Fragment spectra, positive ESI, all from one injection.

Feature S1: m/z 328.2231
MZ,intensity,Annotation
86.0964,1000,C5H12N+
116.0706,909,C5H10NO2+
72.0807,646,C4H10N+
70.0651,436,C4H8N+
185.1649,395,C10H21N2O+
213.1597,250,C11H21N2O2+
69.0699,61,C5H9+
328.2231,48,precursor
55.0544,47,C4H7+
84.0809,39,
91.0595,29,
114.0912,25,
129.1023,23,
110.0714,22,
215.1386,21,
229.1541,20,
ID: Tentatively Leu-Val-Pro, CC(C)CC(N)C(=O)NC(C(=O)N1CCCC1C(=O)O)C(C)C or a related isomer (C16H29N3O4, [M+H]+). Likely class: Carboxylic acids and derivatives. Retention 3.6 min.
Structure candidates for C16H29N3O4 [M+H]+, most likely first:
  0.10 Ile-Val-Pro, CCC(C)C(N)C(=O)NC(C(=O)N1CCCC1C(=O)O)C(C)C
  0.08 Val-Ile-Pro, CCC(C)C(NC(=O)C(N)C(C)C)C(=O)N1CCCC1C(=O)O
  0.06 Leu-Val-Pro, CC(C)CC(N)C(=O)NC(C(=O)N1CCCC1C(=O)O)C(C)C
  0.04 Val-Leu-Pro, CC(C)CC(NC(=O)C(N)C(C)C)C(=O)N1CCCC1C(=O)O
  0.72 something else

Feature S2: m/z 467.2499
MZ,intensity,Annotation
467.2501,1000,precursor
84.0806,342,C5H10N+
362.2060,158,C19H28N3O4+
191.1170,133,C11H15N2O+
86.0964,133,C5H12N+
70.0651,123,C4H8N+
155.1175,100,C8H15N2O+
72.0806,70,C4H10N+
136.0755,62,C8H10NO+
142.0862,62,C7H12NO2+
201.1233,62,C9H17N2O3+
318.2162,58,C18H28N3O2+
96.0807,55,C6H10N+
129.1021,50,C6H13N2O+
130.0859,48,C6H12NO2+
425.2389,47,C20H33N4O6+
113.1073,40,C6H13N2+
275.1770,38,
110.0713,36,C5H8N3+
102.9095,29,
295.2811,28,
296.1586,28,
171.0917,27,C11H11N2+
68.0495,27,C4H6N+
98.0965,27,C6H12N+
128.0702,24,C6H10NO2+
ID: C22H35N4O7+; most likely C22H34N4O7 as [M+H]+. No structure assigned. A better scan would help confirm this. Retention 3.5 min.

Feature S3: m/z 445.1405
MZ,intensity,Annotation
347.1627,1000,C15H27N2O5S+
72.0807,959,C4H10N+
86.0964,416,C5H12N+
261.1260,215,C11H21N2O3S+
84.0808,194,C5H10N+
129.1020,187,C6H13N2O+
70.0650,177,C4H8N+
132.0477,164,C5H10NOS+
88.0215,158,C3H6NS+
142.0863,152,C7H12NO2+
72.0444,150,C3H6NO+
99.0552,123,C4H7N2O+
124.0759,119,C7H10NO+
184.0965,106,C9H14NO3+
256.1647,104,
114.0371,95,C5H8NS+
175.0536,83,
159.0587,77,C6H11N2OS+
359.1029,72,C11H24N2O7PS+
78.0373,72,C2H8NS+
114.0662,67,
177.0694,65,
445.1438,63,precursor
199.1442,62,C10H19N2O2+
85.0643,60,C5H9O+
189.1226,57,C8H17N2O3+
84.0443,55,C4H6NO+
199.1797,55,C11H23N2O+
ID: C15H30N2O9PS+; most likely C15H29N2O9PS as [M+H]+. No structure assigned. Retention 3.7 min.
Structure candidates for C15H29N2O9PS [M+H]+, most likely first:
  0.12 CC(O)CC(=O)SCCNC(=O)CCNC(=O)C(O)C(C)(C)COP(=O)(O)O (in silico)
  0.88 something else

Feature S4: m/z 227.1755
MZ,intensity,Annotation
100.1120,1000,C6H14N+
227.1751,447,precursor
86.0963,188,C5H12N+
55.0545,142,C4H7+
209.1651,141,C12H21N2O+
83.0854,83,C6H11+
69.0699,51,C5H9+
191.1068,39,
149.0967,33,
93.0698,32,
145.1005,24,
107.0856,23,
167.1065,22,
181.0757,22,
85.0648,22,
67.0544,21,
ID: Tentative composition C12H23N2O2+. Retention 3.6 min.

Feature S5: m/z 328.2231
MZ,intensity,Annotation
70.0651,1000,C4H8N+
86.0963,601,C5H12N+
116.0707,563,C5H10NO2+
72.0807,477,C4H10N+
215.1385,199,C10H19N2O3+
213.1596,192,C11H21N2O2+
185.1650,175,C10H21N2O+
328.2223,132,precursor
229.1548,116,C11H21N2O3+
183.1491,77,C10H19N2O+
211.1439,65,C11H19N2O2+
89.0596,53,
69.0698,53,C5H9+
55.0545,50,C4H7+
84.0809,43,C5H10N+
99.0441,39,
176.1971,36,
100.0764,35,
293.1192,35,
133.0859,29,
ID: Tentatively Leu-Val-Pro, CC(C)CC(N)C(=O)NC(C(=O)N1CCCC1C(=O)O)C(C)C or a related isomer (C16H29N3O4, [M+H]+). Likely class: Carboxylic acids and derivatives. Retention 3.7 min.
Structure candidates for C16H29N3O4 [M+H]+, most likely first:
  0.14 Ile-Val-Pro, CCC(C)C(N)C(=O)NC(C(=O)N1CCCC1C(=O)O)C(C)C
  0.06 Leu-Val-Pro, CC(C)CC(N)C(=O)NC(C(=O)N1CCCC1C(=O)O)C(C)C
  0.06 Val-Ile-Pro, CCC(C)C(NC(=O)C(N)C(C)C)C(=O)N1CCCC1C(=O)O
  0.74 something else

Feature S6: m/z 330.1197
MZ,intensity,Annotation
132.0443,1000,C8H6NO+
70.0651,626,C4H8N+
116.0706,345,C5H10NO2+
330.1186,318,precursor
105.0573,255,C7H7N+•
244.1082,235,C13H14N3O2+
187.1437,217,
86.0963,207,
137.0469,118,C7H7NO2+•
215.1395,83,
72.0806,64,C4H10N+
74.0598,59,C3H8NO+
120.0447,58,C7H6NO+
101.0706,58,C4H9N2O+
117.0735,47,
87.0997,44,
199.1073,40,
123.0441,37,
67.0543,34,
233.1490,33,
83.0605,32,
112.0629,31,
112.0871,28,
223.2438,27,
97.0752,25,
ID: C15H16N5O4+; most likely C15H15N5O4 as [M+H]+. No structure assigned. Retention 3.5 min.

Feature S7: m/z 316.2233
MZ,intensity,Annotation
86.0963,1000,C5H12N+
199.1804,252,C11H23N2O+
69.0698,155,C5H9+
203.1260,152,
70.0651,141,C4H8N+
227.1751,126,C12H23N2O2+
139.1115,104,C9H15O+
121.1012,96,C9H13+
116.0706,89,C5H10NO2+
204.1306,73,
93.0698,60,C7H9+
81.0697,53,C6H9+
97.1012,46,C7H13+
259.1908,43,C14H27O4+
260.1935,42,
140.1151,41,
97.0646,40,C6H9O+
122.1045,40,
60.0445,34,
173.1282,33,
79.0542,33,
72.0807,29,
95.0853,29,
55.0544,27,
185.1171,25,
107.0855,22,
57.0701,21,
114.0662,21,
ID: C15H30N3O4+; most likely C15H29N3O4 as [M+H]+. No structure assigned. Retention 3.4 min.

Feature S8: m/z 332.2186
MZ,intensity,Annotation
173.1285,1000,C8H17N2O2+
72.0807,429,C4H10N+
201.1232,399,C9H17N2O3+
74.0599,272,C3H8NO+
86.0963,236,C5H12N+
101.0709,221,C4H9N2O+
259.1898,182,C14H27O4+
203.1276,162,C10H19O4+
128.1067,121,C7H14NO+
121.1011,105,C9H13+
139.1121,104,C9H15O+
187.1435,96,C9H19N2O2+
56.0497,81,C3H6N+
215.1387,71,C10H19N2O3+
84.0443,63,C4H6NO+
69.0699,63,C5H9+
93.0698,60,C7H9+
84.0807,58,C5H10N+
129.1022,57,C6H13N2O+
58.0653,52,C3H8N+
70.0651,51,C4H8N+
81.0698,50,C6H9+
55.0545,49,C4H7+
110.0960,46,C7H12N+
95.0857,40,C7H11+
97.1012,28,
231.1700,28,
132.1024,27,
ID: C15H30N3O5+; most likely C15H29N3O5 as [M+H]+. No structure assigned. Retention 3.7 min.
Structure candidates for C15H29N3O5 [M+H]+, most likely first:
  0.20 Thr-Val-Leu, CC(C)CC(NC(=O)C(NC(=O)C(N)C(C)O)C(C)C)C(=O)O
  0.14 Thr-Val-Ile, CCC(C)C(NC(=O)C(NC(=O)C(N)C(C)O)C(C)C)C(=O)O
  0.66 something else

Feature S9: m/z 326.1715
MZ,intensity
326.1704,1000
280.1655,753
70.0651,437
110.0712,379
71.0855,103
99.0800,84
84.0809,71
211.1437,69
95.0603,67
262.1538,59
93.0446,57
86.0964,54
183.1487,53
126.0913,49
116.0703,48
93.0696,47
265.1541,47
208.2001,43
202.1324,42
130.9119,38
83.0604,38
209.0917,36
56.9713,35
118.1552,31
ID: Candidate ion formulas, none certain: C15H24N3O5+ 0.54. The first would be C15H23N3O5 as [M+H]+. Assuming C15H24N3O5+: fragments: 280.1655 C14H22N3O3+, 265.1541 C14H21N2O3+, 211.1437 C11H19N2O2+, 209.0917 C10H13N2O3+, 183.1487 C10H19N2O+, 126.0913 C7H12NO+, 116.0703 C5H10NO2+, 110.0712 C5H8N3+, 99.0800 C6H11O+, 95.0603 C5H7N2+, 93.0696 C7H9+, 93.0446 C5H5N2+, 86.0964 C5H12N+, 84.0809 C5H10N+, 83.0604 C4H7N2+, 71.0855 C5H11+, 70.0651 C4H8N+. Losses from the precursor: CH2O2 to 280.1655. Retention 3.6 min.

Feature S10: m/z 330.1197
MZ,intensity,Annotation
132.0443,1000,C8H6NO+
70.0651,300,C4H8N+
330.1188,254,precursor
105.0572,253,C7H7N+•
244.1076,228,C13H14N3O2+
116.0705,154,C5H10NO2+
137.0471,136,C7H7NO2+•
187.1439,100,
86.0962,67,
216.1131,57,C12H14N3O+
120.0443,45,C7H6NO+
215.1388,42,
120.0808,41,C8H10N+
229.1540,40,
104.0494,40,
133.0518,34,
83.0604,34,
74.0599,34,
171.1132,27,
96.0440,27,
72.0807,26,
101.0704,25,
199.1078,25,
313.0921,22,
97.0759,20,
ID: C15H16N5O4+; most likely C15H15N5O4 as [M+H]+. No structure assigned. Retention 3.5 min.

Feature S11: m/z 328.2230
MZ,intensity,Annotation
86.0963,1000,C5H12N+
116.0705,933,C5H10NO2+
72.0807,416,C4H10N+
70.0651,396,C4H8N+
185.1649,366,C10H21N2O+
213.1597,349,C11H21N2O2+
69.0698,69,C5H9+
103.0389,52,C4H7O3+
215.1391,47,C10H19N2O3+
110.0714,45,C5H8N3+
328.2208,36,precursor
55.0545,34,
84.0809,30,
282.1795,28,
56.0495,27,
95.0600,26,
86.0600,25,
265.9229,22,
114.0914,21,
96.0802,21,
ID: Tentatively Leu-Val-Pro, CC(C)CC(N)C(=O)NC(C(=O)N1CCCC1C(=O)O)C(C)C or a related isomer (C16H29N3O4, [M+H]+). Likely class: Carboxylic acids and derivatives. Retention 3.5 min.
Structure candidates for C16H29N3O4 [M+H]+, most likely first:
  0.10 Ile-Val-Pro, CCC(C)C(N)C(=O)NC(C(=O)N1CCCC1C(=O)O)C(C)C
  0.08 Val-Ile-Pro, CCC(C)C(NC(=O)C(N)C(C)C)C(=O)N1CCCC1C(=O)O
  0.06 Leu-Val-Pro, CC(C)CC(N)C(=O)NC(C(=O)N1CCCC1C(=O)O)C(C)C
  0.04 Val-Leu-Pro, CC(C)CC(NC(=O)C(N)C(C)C)C(=O)N1CCCC1C(=O)O
  0.72 something else

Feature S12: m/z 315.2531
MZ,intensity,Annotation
114.0662,1000,
203.1277,660,C10H19O4+
139.1117,372,C9H15O+
121.1011,357,C9H13+
69.0699,270,C5H9+
259.1900,265,C14H27O4+ (piece *OC(=O)CCCCCCCCC(=O)OCCCC)
81.0698,193,C6H9+
93.0698,171,C7H9+
55.0545,101,C4H7+
95.0855,92,C7H11+
97.1010,91,C7H13+
67.0542,90,C5H7+
97.0648,84,C6H9O+
79.0541,81,C6H7+
149.0959,60,C10H13O+
185.1172,55,C10H17O3+
157.1221,51,C9H17O2+ (piece *CCCCC(=O)OCCCC)
57.0701,50,C4H9+ (piece *CCCC)
111.1168,49,C8H15+
83.0490,49,C5H7O+
107.0854,44,C8H11+
166.0612,36,
131.0857,32,
84.0808,32,
167.1069,26,
70.0651,25,
86.0962,24,
297.1543,23,
ID: Likely Dibutyl sebacate, CCCCOC(=O)CCCCCCCCC(=O)OCCCC (C18H34O4, [M+H]+). Likely class: Fatty Acyls. Retention 3.7 min.
Structure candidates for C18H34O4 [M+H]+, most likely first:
  0.89 Dibutyl sebacate, CCCCOC(=O)CCCCCCCCC(=O)OCCCC
  0.11 something else

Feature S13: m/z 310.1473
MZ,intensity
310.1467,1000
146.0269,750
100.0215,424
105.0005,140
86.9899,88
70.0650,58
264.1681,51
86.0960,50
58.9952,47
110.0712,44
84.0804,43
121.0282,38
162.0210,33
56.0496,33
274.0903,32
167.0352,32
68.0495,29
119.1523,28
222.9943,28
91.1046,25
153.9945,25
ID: Candidate ion formulas, none certain: C16H24NO3S+ 0.59. The first would be C16H23NO3S as [M+H]+. Assuming C16H24NO3S+: fragments: 162.0210 C5H8NO3S+, 146.0269 C5H8NO2S+, 121.0282 C7H5O2+, 105.0005 C3H5O2S+, 100.0215 C4H6NS+, 86.9899 C3H3OS+, 86.0960 C5H12N+, 84.0804 C5H10N+, 70.0650 C4H8N+, 58.9952 C2H3S+, 56.0496 C3H6N+. Retention 3.7 min.

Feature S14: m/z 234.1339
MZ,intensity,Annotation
104.0705,1000,C4H10NO2+
114.0662,171,
234.1329,159,precursor
216.1226,114,C10H18NO4+
88.0391,110,C3H6NO2+
202.1072,91,C9H16NO4+
72.0443,90,C3H6NO+
85.0646,82,C5H9O+
184.0970,73,C9H14NO3+
124.0755,72,C7H10NO+
90.0548,53,C3H8NO2+
67.0542,47,C5H7+
87.0439,46,C4H7O2+
59.0493,43,C3H7O+
107.0489,43,C7H7O+
57.0701,37,
98.0236,34,
130.0503,33,
198.1125,28,
95.0488,28,
86.0963,27,
103.0754,26,
75.0441,24,
116.0339,23,
70.9078,22,
69.0699,22,
131.0697,20,
ID: [M+H]+ of C10H19NO5; best candidate, uncertain: Methyl pantothenate, COC(=O)CCNC(=O)C(O)C(C)(C)CO. Likely class: Carboxylic acids and derivatives. Retention 3.6 min.
Structure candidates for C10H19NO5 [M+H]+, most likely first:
  0.63 Methyl pantothenate, COC(=O)CCNC(=O)C(O)C(C)(C)CO
  0.37 something else

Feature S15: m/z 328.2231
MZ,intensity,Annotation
116.0706,1000,C5H10NO2+
86.0963,714,C5H12N+
72.0807,648,C4H10N+
70.0651,436,C4H8N+
185.1648,349,C10H21N2O+
213.1593,234,C11H21N2O2+
55.0544,50,C4H7+
229.1542,48,C11H21N2O3+
84.0805,37,
110.0713,36,
215.1379,28,
56.0497,26,
328.2209,23,precursor
210.0913,21,
ID: Tentatively Leu-Val-Pro, CC(C)CC(N)C(=O)NC(C(=O)N1CCCC1C(=O)O)C(C)C or a related isomer (C16H29N3O4, [M+H]+). Likely class: Carboxylic acids and derivatives. Retention 3.6 min.
Structure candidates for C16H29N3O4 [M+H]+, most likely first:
  0.10 Ile-Val-Pro, CCC(C)C(N)C(=O)NC(C(=O)N1CCCC1C(=O)O)C(C)C
  0.08 Val-Ile-Pro, CCC(C)C(NC(=O)C(N)C(C)C)C(=O)N1CCCC1C(=O)O
  0.06 Leu-Val-Pro, CC(C)CC(N)C(=O)NC(C(=O)N1CCCC1C(=O)O)C(C)C
  0.04 Val-Leu-Pro, CC(C)CC(NC(=O)C(N)C(C)C)C(=O)N1CCCC1C(=O)O
  0.72 something else

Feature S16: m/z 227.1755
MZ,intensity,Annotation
100.1120,1000,C6H14N+
227.1749,438,precursor
209.1646,183,C12H21N2O+
86.0963,142,C5H12N+
55.0545,132,C4H7+
83.0854,90,C6H11+
181.1451,34,
69.0698,31,
149.0960,28,
209.1165,28,
85.0644,27,
79.0541,27,
145.1007,27,
131.0853,26,
167.1064,24,
191.1067,22,
ID: Tentative composition C12H23N2O2+. Retention 3.5 min.

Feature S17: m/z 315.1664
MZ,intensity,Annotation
114.0661,1000,C4H8N3O+
203.1276,164,C10H19O4+
315.1658,111,precursor
139.1116,92,C9H15O+
121.1011,79,C9H13+
259.1900,72,
69.0698,58,C5H9+
93.0698,51,C7H9+
81.0698,49,C6H9+
166.0610,41,C7H8N3O2+
97.1012,29,
55.0544,26,
95.0854,25,
97.0649,24,
ID: Tentative composition C13H23N4O5+. The call may need more than this one scan. Retention 3.7 min.

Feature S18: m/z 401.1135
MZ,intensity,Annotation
303.1369,1000,C13H23N2O4S+
159.0585,294,C6H11N2OS+
70.0652,214,C4H8N+
99.0551,153,C4H7N2O+
132.0479,140,C5H10NOS+
142.0865,137,C7H12NO2+
88.0214,121,C3H6NS+
103.0214,94,C4H7OS+
86.0962,93,C5H12N+
72.0806,81,C4H10N+
184.0965,78,C9H14NO3+
72.0444,77,C3H6NO+
175.0536,76,C6H11N2O2S+
110.0712,70,
124.0758,65,C7H10NO+
84.0806,64,C5H10N+
401.1134,54,precursor
201.0698,49,
178.0497,46,C9H8NO3+
261.1261,45,C11H21N2O3S+
130.0861,44,C6H12NO2+
183.0421,44,C5H12O5P+
98.9839,39,
113.0596,38,
114.0372,38,
150.0550,35,
112.0872,33,
85.0647,31,
ID: [M+H]+ of C13H25N2O8PS; best candidate, uncertain: S-acetylphosphopantotheine, CC(=O)SCCNC(=O)CCNC(=O)C(O)C(C)(C)COP(=O)(O)O. Likely class: Carboxylic acids and derivatives. Retention 3.5 min.
Structure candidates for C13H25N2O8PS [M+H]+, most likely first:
  0.67 S-acetylphosphopantotheine, CC(=O)SCCNC(=O)CCNC(=O)C(O)C(C)(C)COP(=O)(O)O
  0.33 something else

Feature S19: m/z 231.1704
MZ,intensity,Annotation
72.0807,1000,C4H10N+
86.0963,609,C5H12N+
214.1435,424,C11H20NO3+
231.1700,278,precursor
100.0757,240,C5H10NO+
168.1384,181,C10H18NO+
56.0496,137,C3H6N+
55.0545,135,C4H7+
158.0962,134,
132.1016,123,C6H14NO2+
214.0863,64,
112.0756,61,C6H10NO+
69.0698,54,C5H9+
144.0807,36,
118.0862,35,
168.0809,35,
188.0706,35,
130.0651,30,
70.0650,29,
146.0599,25,
185.0997,21,
ID: C11H23N2O3+; most likely C11H22N2O3 as [M+H]+. No structure assigned. Likely class: Carboxylic acids and derivatives. Retention 3.5 min.
Structure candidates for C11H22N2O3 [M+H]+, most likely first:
  0.20 Valylleucine, CC(C)CC(NC(=O)C(N)C(C)C)C(=O)O
  0.08 ValylIsoleucine, CCC(C)C(NC(=O)C(N)C(C)C)C(=O)O
  0.05 2-(5-aminopentanoylamino)-4-methylpentanoic acid, CC(C)CC(NC(=O)CCCCN)C(=O)O
  0.67 something else

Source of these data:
Organism or sample type: Mus musculus
Acquired on: Q Exactive
Preparation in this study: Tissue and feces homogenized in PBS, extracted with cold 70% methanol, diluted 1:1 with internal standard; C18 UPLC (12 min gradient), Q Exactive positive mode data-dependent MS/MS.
Genotype: heterozygous Baat knockout
Material: feces
Extract: 70% methanol
Title: BAAT knockout mouse metabolome
Repository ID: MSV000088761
